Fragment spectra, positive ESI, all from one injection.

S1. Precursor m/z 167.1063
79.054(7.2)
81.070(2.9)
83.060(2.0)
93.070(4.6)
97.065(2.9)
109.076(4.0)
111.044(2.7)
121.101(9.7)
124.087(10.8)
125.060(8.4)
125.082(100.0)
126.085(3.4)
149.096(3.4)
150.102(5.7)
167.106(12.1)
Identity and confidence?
Ion C10H15O2+, likely [M+H]+ of C10H14O2; structure open. Some main peaks are unassigned, so the spectrum may be mixed. RT 10.9 min.

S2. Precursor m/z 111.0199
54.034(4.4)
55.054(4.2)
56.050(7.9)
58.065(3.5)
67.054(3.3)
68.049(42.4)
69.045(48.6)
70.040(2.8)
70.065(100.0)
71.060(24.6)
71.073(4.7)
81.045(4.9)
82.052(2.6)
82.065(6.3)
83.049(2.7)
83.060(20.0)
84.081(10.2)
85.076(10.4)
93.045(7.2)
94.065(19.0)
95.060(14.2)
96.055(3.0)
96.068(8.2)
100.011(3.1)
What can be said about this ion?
No annotation. RT 10.8 min.

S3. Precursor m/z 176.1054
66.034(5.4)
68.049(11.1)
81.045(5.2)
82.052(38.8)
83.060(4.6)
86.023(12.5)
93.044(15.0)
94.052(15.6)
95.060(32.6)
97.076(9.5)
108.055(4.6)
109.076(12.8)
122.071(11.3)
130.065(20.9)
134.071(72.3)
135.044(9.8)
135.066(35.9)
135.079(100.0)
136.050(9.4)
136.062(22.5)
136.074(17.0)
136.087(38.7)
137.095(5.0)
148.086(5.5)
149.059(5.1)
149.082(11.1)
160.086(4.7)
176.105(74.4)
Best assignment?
Small ions: 149.082 C7H9N4+, 148.086 C8H10N3+, 136.087 C7H10N3+, 135.066 C6H7N4+, 134.071 C7H8N3+, 130.065 C9H8N+, 122.071 C6H8N3+, 109.076 C6H9N2+, 68.049 C4H6N+, 66.034 C4H4N+. Commonly read as 130.065 (indole methylene), though other structures fit. RT 10.8 min.

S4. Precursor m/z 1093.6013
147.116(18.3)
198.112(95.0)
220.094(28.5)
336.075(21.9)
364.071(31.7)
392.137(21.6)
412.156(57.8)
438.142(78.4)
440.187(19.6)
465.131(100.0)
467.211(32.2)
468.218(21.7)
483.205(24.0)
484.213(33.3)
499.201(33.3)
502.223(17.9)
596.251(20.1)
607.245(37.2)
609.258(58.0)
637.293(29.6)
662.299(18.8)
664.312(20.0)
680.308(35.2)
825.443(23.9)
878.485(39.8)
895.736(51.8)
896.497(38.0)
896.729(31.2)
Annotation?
Small ions: 147.116 C11H15+. RT 10.9 min.

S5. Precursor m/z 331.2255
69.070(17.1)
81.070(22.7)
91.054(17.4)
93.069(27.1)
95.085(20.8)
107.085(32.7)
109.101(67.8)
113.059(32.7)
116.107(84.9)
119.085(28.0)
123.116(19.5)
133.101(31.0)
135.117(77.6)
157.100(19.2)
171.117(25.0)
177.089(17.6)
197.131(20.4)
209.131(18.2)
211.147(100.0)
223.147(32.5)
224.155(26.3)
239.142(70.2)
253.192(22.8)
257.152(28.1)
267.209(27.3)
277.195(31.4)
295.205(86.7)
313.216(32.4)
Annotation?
Ion C21H31O3+, likely [M+H]+ of C21H30O3; structure open. RT 10.8 min.
Assigned peaks: 313.216: C21H29O2+ loss of H2O; 295.205: C21H27O+ loss of 2 H2O; 277.195: C21H25+ loss of 3 H2O; 267.209: C20H27+ loss of CH2O2 + H2O; 257.152: C17H21O2+ loss of C4H10O; 224.155: C17H20+•; 211.147: C16H19+; 197.131: C15H17+; 171.117: C13H15+; 157.100: C12H13+; 135.117: C10H15+; 133.101: C10H13+; 123.116: C9H15+; 119.085: C9H11+; 113.059: C6H9O2+; 109.101: C8H13+; 107.085: C8H11+; 95.085: C7H11+; 93.069: C7H9+; 91.054: C7H7+; 81.070: C6H9+; 69.070: C5H9+
Structure candidates for C21H30O3 [M+H]+, most likely first: Bezisterim, C#CC1(O)CCC2C3C(O)C=C4CC(O)CCC4(C)C3CCC21C, p=0.05; Tricycloalternarene 9b, CC(C)=CCC=C(C)C1CCC2(C)OC3=C(CC12)C(=O)C(O)CC3, p=0.03; CC(C)=CCC=C(C)C1CCC2(C)OC3=C(CC12)C(=O)CCC3O, p=0.03; not listed, p=0.89

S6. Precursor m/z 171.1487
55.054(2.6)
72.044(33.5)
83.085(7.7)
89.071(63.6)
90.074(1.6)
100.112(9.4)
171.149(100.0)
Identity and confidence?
Ion C9H19N2O+, likely [M+H]+ of C9H18N2O; structure open. RT 11.0 min.
Assigned peaks: 171.149: C9H19N2O+ precursor; 100.112: C6H14N+ loss of C3H5NO; 89.071: C3H9N2O+ loss of C6H10; 83.085: C6H11+ loss of C3H8N2O; 72.044: C3H6NO+ loss of C6H13N; 55.054: C4H7+
Structure candidates for C9H18N2O [M+H]+, most likely first: 3-Cyclohexyl-1,1-dimethylurea, CN(C)C(=O)NC1CCCCC1, p=0.28; not listed, p=0.72

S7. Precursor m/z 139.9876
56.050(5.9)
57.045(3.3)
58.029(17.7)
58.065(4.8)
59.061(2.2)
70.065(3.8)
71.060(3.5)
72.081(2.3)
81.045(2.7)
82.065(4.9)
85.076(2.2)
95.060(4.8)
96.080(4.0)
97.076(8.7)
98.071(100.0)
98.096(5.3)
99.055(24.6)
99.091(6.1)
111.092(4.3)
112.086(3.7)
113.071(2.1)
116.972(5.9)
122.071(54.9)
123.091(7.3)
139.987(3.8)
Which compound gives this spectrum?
Unknown. RT 10.8 min.

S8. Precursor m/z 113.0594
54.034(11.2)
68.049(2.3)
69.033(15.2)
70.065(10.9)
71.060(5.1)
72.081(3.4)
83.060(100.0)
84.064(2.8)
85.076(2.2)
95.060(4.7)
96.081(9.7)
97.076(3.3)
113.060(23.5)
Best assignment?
Small ions: 83.060 C4H7N2+, 71.060 C3H7N2+, 69.033 C4H5O+, 54.034 C3H4N+. RT 10.9 min.

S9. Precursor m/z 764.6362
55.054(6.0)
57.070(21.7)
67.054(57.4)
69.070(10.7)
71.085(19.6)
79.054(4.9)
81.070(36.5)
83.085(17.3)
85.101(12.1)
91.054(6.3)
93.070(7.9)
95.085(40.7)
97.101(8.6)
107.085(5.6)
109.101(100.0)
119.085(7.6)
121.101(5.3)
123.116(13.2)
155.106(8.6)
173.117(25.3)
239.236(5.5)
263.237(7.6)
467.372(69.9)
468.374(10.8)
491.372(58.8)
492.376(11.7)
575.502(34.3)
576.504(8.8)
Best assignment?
Tentative composition C46H86NO7+. RT 10.9 min.
Assigned peaks: 575.502: C37H67O4+; 491.372: C30H51O5+; 467.372: C28H51O5+; 263.237: C18H31O+; 239.236: C16H31O+; 173.117: C9H17O3+; 155.106: C9H15O2+; 123.116: C9H15+; 119.085: C9H11+; 109.101: C8H13+; 107.085: C8H11+; 97.101: C7H13+; 95.085: C7H11+; 93.070: C7H9+; 91.054: C7H7+; 85.101: C6H13+; 83.085: C6H11+; 81.070: C6H9+; 79.054: C6H7+; 71.085: C5H11+; 69.070: C5H9+; 67.054: C5H7+; 57.070: C4H9+; 55.054: C4H7+

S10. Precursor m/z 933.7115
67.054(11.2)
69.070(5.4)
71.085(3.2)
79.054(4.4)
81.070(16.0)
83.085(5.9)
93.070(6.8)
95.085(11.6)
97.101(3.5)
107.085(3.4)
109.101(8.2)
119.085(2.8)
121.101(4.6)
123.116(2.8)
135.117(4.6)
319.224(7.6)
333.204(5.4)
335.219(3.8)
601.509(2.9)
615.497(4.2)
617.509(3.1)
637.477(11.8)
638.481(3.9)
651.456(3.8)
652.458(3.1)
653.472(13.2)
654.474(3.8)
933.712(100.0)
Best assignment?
Tentative composition C57H98NaO8+. RT 11.0 min.
Assigned peaks: 933.712: C57H98NaO8+ precursor; 653.472: C39H66NaO6+; 651.456: C39H64NaO6+; 637.477: C39H66NaO5+; 617.509: C37H70NaO5+; 615.497: C39H67O5+; 335.219: C18H32NaO4+; 333.204: C18H30NaO4+; 319.224: C18H32NaO3+; 135.117: C10H15+; 123.116: C9H15+; 119.085: C9H11+; 109.101: C8H13+; 107.085: C8H11+; 97.101: C7H13+; 95.085: C7H11+; 93.070: C7H9+; 83.085: C6H11+; 81.070: C6H9+; 79.054: C6H7+; 71.085: C5H11+; 69.070: C5H9+; 67.054: C5H7+

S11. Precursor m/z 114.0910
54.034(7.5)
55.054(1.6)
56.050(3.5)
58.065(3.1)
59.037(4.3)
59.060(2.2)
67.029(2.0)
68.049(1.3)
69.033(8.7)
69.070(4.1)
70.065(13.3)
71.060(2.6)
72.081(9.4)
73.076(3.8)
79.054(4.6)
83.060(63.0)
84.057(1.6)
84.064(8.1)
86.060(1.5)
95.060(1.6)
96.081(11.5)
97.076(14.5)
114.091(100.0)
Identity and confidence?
Ion C6H12NO+, likely [M+H]+ of C6H11NO; structure open. RT 11.1 min.

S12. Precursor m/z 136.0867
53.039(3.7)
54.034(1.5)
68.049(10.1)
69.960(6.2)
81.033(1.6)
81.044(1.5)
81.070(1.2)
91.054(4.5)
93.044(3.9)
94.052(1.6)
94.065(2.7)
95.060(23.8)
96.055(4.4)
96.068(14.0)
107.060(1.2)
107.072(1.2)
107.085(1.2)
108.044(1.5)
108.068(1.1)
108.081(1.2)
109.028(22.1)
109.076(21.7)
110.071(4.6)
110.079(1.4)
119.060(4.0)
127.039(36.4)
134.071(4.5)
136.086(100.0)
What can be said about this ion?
Ion formula C7H10N3+; adduct and structure open. RT 11.1 min.
Assigned peaks: 136.086: C7H10N3+ precursor; 119.060: C7H7N2+ loss of NH3; 110.071: C5H8N3+ loss of C2H2; 109.076: C6H9N2+ loss of HCN; 96.055: C4H6N3+ loss of C3H4; 95.060: C5H7N2+ loss of C2H3N; 94.065: C6H8N+ loss of CH2N2; 93.044: C5H5N2+ loss of C2H5N; 81.044: C4H5N2+ loss of C3H5N; 68.049: C4H6N+ loss of C3H4N2; 54.034: C3H4N+ loss of C4H6N2; 53.039: C4H5+ loss of C3H5N3

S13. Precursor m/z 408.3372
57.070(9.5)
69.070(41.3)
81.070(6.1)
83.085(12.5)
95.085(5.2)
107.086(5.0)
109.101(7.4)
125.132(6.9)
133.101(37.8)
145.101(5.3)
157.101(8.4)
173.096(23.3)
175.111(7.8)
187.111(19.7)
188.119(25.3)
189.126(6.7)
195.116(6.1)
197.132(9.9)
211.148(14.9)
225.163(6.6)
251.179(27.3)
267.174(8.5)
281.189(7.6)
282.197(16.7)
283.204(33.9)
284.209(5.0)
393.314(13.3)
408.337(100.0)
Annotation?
Small ions: 157.101 C12H13+, 145.101 C11H13+, 133.101 C10H13+, 125.132 C9H17+, 109.101 C8H13+, 107.086 C8H11+, 95.085 C7H11+, 83.085 C6H11+, 81.070 C6H9+, 69.070 C5H9+, 57.070 C4H9+. RT 10.8 min.

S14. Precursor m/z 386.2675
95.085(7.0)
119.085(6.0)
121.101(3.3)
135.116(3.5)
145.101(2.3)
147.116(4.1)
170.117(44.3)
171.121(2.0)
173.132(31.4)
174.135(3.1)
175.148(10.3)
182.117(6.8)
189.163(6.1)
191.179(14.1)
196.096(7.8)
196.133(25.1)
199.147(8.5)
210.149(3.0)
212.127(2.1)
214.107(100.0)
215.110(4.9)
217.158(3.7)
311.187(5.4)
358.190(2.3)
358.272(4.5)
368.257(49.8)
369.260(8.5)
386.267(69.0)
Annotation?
Ion C24H36NO3+, likely [M+H]+ of C24H35NO3; structure open. RT 11.1 min.
Assigned peaks: 386.267: C24H36NO3+ precursor; 368.257: C24H34NO2+ loss of H2O; 358.272: C23H36NO2+ loss of CO; 199.147: C15H19+; 196.133: C11H18NO2+; 196.096: C10H14NO3+; 191.179: C14H23+; 189.163: C14H21+; 182.117: C10H16NO2+; 175.148: C13H19+; 173.132: C13H17+; 170.117: C9H16NO2+; 147.116: C11H15+; 119.085: C9H11+; 95.085: C7H11+

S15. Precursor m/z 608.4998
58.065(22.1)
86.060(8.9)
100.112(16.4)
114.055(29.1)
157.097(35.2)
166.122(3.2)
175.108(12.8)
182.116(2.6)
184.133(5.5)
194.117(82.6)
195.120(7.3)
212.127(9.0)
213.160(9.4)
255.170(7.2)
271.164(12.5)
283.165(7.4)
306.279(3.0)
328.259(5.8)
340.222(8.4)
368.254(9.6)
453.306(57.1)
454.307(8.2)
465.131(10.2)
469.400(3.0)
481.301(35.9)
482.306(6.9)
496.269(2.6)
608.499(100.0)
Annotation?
Tentative composition C38H67NNaO3+. RT 10.9 min.

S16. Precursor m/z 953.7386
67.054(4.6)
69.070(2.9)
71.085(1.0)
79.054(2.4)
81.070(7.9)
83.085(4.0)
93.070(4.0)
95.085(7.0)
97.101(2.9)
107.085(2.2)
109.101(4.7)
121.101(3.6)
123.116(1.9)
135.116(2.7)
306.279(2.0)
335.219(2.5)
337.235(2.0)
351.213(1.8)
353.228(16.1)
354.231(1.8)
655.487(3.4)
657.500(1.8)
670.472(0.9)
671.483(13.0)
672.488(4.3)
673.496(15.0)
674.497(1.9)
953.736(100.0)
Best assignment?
Tentative composition C57H102NaO9+. RT 11.0 min.
Assigned peaks: 953.736: C57H102NaO9+ precursor; 671.483: C39H68NaO7+; 655.487: C39H68NaO6+; 353.228: C18H34NaO5+; 351.213: C18H32NaO5+; 337.235: C18H34NaO4+; 335.219: C18H32NaO4+; 135.116: C10H15+; 123.116: C9H15+; 109.101: C8H13+; 107.085: C8H11+; 97.101: C7H13+; 95.085: C7H11+; 93.070: C7H9+; 83.085: C6H11+; 81.070: C6H9+; 79.054: C6H7+; 71.085: C5H11+; 69.070: C5H9+; 67.054: C5H7+

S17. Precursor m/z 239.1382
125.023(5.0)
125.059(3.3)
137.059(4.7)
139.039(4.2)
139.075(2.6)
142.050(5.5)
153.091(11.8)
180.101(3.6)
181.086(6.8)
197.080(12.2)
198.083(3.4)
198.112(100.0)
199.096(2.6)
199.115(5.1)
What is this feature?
Tentative composition C12H19N2O3+. RT 10.9 min.
Assigned peaks: 198.112: C10H16NO3+ loss of C2H3N; 181.086: C10H13O3+ loss of C2H6N2; 153.091: C9H13O2+ loss of C3H6N2O; 142.050: C6H8NO3+ loss of C6H11N; 139.039: C7H7O3+; 137.059: C8H9O2+; 125.023: C6H5O3+

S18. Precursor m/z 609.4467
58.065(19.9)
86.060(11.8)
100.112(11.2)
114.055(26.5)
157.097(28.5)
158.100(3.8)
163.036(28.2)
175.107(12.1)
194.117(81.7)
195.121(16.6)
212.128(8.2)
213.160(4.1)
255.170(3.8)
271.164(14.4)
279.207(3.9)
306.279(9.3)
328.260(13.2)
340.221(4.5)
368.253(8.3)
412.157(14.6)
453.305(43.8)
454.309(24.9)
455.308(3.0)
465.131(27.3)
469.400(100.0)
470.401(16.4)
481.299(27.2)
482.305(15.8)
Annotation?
Tentative composition C37H62NaO5+. This ion alone may not settle the call. RT 10.8 min.

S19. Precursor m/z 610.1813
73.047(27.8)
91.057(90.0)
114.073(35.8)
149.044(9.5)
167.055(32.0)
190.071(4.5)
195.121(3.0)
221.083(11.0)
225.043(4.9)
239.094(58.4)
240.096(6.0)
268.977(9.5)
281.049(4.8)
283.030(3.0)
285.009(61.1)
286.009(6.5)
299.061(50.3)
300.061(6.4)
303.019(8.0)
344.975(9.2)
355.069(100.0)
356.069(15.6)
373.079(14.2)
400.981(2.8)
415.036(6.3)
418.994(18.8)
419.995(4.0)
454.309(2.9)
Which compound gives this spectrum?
Reads as siloxane background ion. RT 11.1 min.

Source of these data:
Source: Alternaria
Mass spectrometer: Q Exactive
Method: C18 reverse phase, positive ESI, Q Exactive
Material: fungal culture extract
Extract: ethyl acetate
Time: 3 weeks
Project: Chemical and Genetic Fungal Diversity
